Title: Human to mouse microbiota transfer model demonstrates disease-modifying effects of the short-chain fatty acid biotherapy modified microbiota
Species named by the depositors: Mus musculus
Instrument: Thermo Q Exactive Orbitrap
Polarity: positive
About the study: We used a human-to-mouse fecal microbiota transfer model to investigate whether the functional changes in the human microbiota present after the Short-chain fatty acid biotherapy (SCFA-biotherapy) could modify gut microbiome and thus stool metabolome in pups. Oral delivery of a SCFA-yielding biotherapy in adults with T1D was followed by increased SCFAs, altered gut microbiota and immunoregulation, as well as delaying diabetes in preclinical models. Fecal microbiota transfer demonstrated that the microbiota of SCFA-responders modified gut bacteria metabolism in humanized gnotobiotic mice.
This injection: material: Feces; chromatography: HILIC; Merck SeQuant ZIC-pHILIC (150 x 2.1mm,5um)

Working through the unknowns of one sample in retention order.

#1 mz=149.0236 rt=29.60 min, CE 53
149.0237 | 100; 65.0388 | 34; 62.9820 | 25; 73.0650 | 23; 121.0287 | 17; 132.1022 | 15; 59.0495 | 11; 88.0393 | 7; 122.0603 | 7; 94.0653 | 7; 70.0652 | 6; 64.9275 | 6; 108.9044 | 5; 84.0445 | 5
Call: Precursor loses CO to 121.0287. Low-mass fragments fit 88.0393 C3H6NO2+, 84.0445 C4H6NO+, 70.0652 C4H8N+. Possible markers: 84.0445 (glutamate or glutamine fragment), 70.0652 (proline immonium). The spectrum may be mixed.

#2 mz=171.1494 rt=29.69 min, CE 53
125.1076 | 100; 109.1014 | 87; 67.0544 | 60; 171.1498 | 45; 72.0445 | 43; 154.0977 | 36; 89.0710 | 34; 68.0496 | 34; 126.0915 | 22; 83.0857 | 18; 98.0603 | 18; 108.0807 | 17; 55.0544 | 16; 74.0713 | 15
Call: C9H19N2O+; most likely C9H18N2O as [M+H]+. No structure assigned. Confidence 0.75. The spectrum may be mixed.
Annotated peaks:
- 55.0544: C4H7+
- 67.0544: C5H7+
- 68.0496: C4H6N+
- 72.0445: C3H6NO+
- 83.0857: C6H11+
- 89.0710: C3H9N2O+
- 98.0603: C5H8NO+
- 108.0807: C7H10N+
- 109.1014: C8H13+
- 125.1076: C7H13N2+
- 126.0915: C7H12NO+
- 171.1498: C9H19N2O+ precursor

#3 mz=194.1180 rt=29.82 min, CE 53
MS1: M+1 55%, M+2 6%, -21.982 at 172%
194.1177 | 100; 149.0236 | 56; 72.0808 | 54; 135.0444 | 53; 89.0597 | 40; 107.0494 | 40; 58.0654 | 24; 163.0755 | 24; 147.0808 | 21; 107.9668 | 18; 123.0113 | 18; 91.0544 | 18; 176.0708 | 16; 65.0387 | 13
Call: Precursor loses CH5N to 163.0755, C3H9N to 135.0444. Low-mass fragments fit 107.0494 C7H7O+, 91.0544 C7H7+, 89.0597 C4H9O2+, 72.0808 C4H10N+, 65.0387 C5H5+, 58.0654 C3H8N+. Possible markers: 91.0544 (benzyl or tropylium), 89.0597 (polyethylene glycol unit).

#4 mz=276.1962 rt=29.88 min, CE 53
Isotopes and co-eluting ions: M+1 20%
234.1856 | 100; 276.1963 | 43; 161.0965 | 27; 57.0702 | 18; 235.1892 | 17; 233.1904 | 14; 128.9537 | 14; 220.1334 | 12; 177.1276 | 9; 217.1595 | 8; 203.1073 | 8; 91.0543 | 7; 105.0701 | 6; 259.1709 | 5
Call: C17H26NO2+; most likely C17H25NO2 as [M+H]+. No structure assigned. Confidence 0.80.
Annotated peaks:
- 57.0702: C4H9+
- 91.0543: C7H7+
- 105.0701: C8H9+
- 161.0965: C11H13O+
- 177.1276: C12H17O+
- 203.1073: C13H15O2+
- 217.1595: C15H21O+
- 220.1334: C13H18NO2+
- 233.1904: C16H25O+
- 234.1856: C15H24NO+
- 276.1963: C17H26NO2+ precursor

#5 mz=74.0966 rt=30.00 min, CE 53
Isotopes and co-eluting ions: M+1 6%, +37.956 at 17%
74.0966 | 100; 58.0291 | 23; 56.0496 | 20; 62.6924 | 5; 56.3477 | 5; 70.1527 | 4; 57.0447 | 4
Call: The ion is C4H12N+.

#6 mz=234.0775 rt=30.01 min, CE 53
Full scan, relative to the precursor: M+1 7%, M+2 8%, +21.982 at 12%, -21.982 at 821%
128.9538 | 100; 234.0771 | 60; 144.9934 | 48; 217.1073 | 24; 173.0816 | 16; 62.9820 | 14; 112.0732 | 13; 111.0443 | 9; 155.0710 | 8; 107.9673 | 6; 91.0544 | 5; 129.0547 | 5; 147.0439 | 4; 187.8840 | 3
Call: Tentative composition C7H17NNaO4S+. Some main peaks are unassigned, so the spectrum may be mixed.

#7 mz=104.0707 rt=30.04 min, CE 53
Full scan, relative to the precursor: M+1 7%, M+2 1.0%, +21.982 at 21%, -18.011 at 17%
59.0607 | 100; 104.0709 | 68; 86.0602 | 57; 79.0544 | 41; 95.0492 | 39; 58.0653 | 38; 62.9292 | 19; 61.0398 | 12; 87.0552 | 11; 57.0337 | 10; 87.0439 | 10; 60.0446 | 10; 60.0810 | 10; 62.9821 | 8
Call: C4H10NO2+; most likely C4H9NO2 as [M+H]+. No structure assigned.

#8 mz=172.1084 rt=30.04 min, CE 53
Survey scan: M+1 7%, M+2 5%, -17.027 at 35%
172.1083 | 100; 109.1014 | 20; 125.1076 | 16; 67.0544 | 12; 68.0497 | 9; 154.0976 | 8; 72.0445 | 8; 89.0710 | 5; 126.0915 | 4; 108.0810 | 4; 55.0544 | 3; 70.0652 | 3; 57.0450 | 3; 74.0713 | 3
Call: Tentative composition C7H14N3O2+. Confidence 0.76.
Annotated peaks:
- 55.0544: C4H7+
- 57.0450: C2H5N2+
- 67.0544: C5H7+
- 68.0497: C4H6N+
- 70.0652: C4H8N+
- 72.0445: C3H6NO+
- 89.0710: C3H9N2O+
- 154.0976: C7H12N3O+
- 172.1083: C7H14N3O2+ precursor

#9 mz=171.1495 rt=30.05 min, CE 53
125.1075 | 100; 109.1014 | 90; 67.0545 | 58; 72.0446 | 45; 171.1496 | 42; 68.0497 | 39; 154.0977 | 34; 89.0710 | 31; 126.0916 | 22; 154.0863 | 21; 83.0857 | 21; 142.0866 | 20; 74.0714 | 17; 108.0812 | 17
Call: C9H19N2O+; most likely C9H18N2O as [M+H]+. No structure assigned. Confidence 0.77. The spectrum may be mixed.
Annotated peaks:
- 67.0545: C5H7+
- 68.0497: C4H6N+
- 72.0446: C3H6NO+
- 83.0857: C6H11+
- 89.0710: C3H9N2O+
- 108.0812: C7H10N+
- 109.1014: C8H13+
- 125.1075: C7H13N2+
- 126.0916: C7H12NO+
- 171.1496: C9H19N2O+ precursor

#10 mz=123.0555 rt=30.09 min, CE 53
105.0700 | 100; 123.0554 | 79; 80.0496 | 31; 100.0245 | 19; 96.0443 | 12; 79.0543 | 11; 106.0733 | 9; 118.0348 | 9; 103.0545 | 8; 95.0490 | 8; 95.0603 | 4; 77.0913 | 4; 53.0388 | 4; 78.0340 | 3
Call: Tentative composition C6H7N2O+. This spectrum alone may not be enough to confirm it. The spectrum may be mixed.

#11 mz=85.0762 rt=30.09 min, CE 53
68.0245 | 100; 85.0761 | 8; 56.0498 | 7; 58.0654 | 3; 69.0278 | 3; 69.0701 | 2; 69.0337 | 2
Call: C4H9N2+; most likely C4H8N2 as [M+H]+. No structure assigned. The spectrum may be mixed.

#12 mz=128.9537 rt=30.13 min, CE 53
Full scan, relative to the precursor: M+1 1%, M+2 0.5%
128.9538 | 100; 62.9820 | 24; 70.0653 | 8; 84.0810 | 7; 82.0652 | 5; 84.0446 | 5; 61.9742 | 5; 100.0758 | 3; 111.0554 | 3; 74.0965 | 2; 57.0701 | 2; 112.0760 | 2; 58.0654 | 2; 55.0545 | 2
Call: Unassigned.

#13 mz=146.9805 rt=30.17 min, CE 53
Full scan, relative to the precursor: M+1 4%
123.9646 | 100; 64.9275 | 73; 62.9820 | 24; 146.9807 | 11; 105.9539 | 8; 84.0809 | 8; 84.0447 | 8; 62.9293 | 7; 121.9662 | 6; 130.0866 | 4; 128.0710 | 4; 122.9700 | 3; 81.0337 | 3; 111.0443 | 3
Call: Likely inorganic or metal-containing ion. Confidence 0.80.

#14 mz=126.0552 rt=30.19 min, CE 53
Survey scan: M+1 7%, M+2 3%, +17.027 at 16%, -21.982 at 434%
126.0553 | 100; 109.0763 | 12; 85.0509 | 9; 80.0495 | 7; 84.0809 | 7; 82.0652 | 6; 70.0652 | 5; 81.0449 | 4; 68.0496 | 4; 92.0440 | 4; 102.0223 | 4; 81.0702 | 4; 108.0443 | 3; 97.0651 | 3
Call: Tentative composition C6H8NO2+.

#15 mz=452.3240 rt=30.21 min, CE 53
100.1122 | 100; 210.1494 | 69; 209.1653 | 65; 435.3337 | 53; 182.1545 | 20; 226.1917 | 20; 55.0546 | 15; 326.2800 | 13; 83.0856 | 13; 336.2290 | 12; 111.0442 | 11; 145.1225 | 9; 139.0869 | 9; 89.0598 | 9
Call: Low-mass fragments fit 145.1225 C8H17O2+, 139.0869 C7H11N2O+, 111.0442 C6H7O2+, 100.1122 C6H14N+, 89.0598 C4H9O2+, 83.0856 C6H11+, 55.0546 C4H7+. Formula candidates: C23H42N5O4+ (89% of fragment height).
